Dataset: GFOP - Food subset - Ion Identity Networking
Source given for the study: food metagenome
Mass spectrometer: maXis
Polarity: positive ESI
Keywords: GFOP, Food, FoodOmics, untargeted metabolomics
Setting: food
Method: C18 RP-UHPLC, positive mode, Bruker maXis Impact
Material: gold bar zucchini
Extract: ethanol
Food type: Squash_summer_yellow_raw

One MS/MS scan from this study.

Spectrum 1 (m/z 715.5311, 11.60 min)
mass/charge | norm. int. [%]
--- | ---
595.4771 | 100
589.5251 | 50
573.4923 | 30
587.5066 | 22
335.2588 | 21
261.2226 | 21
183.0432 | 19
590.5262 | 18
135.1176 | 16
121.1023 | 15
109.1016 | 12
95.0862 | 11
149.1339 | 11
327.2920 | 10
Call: By mass alone: 121.1023 C9H13+, 109.1016 C8H13+, 95.0862 C7H11+. No formula scored well. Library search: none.
